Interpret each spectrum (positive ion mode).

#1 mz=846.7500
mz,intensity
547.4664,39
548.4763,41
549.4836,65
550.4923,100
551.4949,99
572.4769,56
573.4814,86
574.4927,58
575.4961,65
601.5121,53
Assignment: Ion formula probably C53H98NO6+. The selected precursor is its M+2 isotope peak. Eluted at 1614 s.

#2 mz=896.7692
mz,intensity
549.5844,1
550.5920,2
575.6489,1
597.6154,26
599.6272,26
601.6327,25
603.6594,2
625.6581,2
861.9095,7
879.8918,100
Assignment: Ion formula probably C57H102NO6+. Some main peaks are unassigned, so the spectrum may be mixed. Eluted at 1618 s.

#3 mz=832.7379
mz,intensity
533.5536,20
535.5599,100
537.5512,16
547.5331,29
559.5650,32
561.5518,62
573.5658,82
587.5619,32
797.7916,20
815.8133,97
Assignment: Ion formula probably C52H98NO6+. A better scan would help confirm this. Eluted at 1619 s.

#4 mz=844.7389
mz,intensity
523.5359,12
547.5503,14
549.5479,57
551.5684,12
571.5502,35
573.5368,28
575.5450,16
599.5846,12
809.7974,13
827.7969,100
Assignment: Ion formula C53H98NO6+; adduct and structure open. A better scan would help confirm this. Eluted at 1621 s.

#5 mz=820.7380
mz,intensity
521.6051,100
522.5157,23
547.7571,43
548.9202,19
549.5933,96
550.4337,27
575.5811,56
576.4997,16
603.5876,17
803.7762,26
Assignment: Ion formula probably C51H98NO6+. A better scan would help confirm this. Eluted at 1628 s.

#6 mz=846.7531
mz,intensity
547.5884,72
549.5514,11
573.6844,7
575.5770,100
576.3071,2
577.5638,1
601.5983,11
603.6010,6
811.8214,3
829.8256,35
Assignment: Ion formula C53H100NO6+; adduct and structure open. A better scan would help confirm this. Eluted at 1630 s.

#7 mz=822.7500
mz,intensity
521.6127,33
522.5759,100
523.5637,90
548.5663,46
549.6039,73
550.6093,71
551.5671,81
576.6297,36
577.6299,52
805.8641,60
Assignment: Ion formula probably C51H100NO6+. A better scan would help confirm this. Eluted at 1630 s.

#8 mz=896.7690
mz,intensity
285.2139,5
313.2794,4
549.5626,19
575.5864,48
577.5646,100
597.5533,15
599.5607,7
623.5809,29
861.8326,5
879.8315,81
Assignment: Ion formula probably C57H102NO6+. Eluted at 1636 s.

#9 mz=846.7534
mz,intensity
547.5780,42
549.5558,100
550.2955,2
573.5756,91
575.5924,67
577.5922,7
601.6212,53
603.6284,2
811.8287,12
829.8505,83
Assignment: Ion formula C53H100NO6+; adduct and structure open. A better scan would help confirm this. Eluted at 1638 s.

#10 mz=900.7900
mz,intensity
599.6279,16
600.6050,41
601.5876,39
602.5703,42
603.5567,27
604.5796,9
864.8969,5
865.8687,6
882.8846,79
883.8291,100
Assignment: Ion formula probably C57H104NO6+. The selected precursor is its M+2 isotope peak. Eluted at 1640 s.

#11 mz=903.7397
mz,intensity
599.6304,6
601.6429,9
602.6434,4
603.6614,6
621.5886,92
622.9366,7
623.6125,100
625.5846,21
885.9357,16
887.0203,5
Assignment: Ion formula C57H100NaO6+; adduct and structure open. A better scan would help confirm this. Eluted at 1641 s.

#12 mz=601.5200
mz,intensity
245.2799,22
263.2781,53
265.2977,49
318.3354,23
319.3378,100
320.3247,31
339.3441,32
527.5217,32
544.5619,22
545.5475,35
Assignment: Ion formula probably C39H69O4+. A better scan would help confirm this. Eluted at 1641 s.

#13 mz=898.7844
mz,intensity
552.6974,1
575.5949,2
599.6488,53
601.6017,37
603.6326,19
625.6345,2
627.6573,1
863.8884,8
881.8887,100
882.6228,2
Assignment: Ion formula C57H104NO6+; adduct and structure open. A better scan would help confirm this. Eluted at 1642 s.

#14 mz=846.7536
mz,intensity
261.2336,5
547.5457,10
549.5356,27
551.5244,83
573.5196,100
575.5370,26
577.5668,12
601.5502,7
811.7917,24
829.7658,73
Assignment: Ion formula probably C53H100NO6+. Eluted at 1647 s.

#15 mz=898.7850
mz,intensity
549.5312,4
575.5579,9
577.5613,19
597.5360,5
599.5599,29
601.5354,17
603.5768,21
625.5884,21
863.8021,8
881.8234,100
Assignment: Ion formula probably C57H104NO6+. Eluted at 1650 s.

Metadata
Sample origin: Homo sapiens
Acquired on: LTQ Velos ETD
Sample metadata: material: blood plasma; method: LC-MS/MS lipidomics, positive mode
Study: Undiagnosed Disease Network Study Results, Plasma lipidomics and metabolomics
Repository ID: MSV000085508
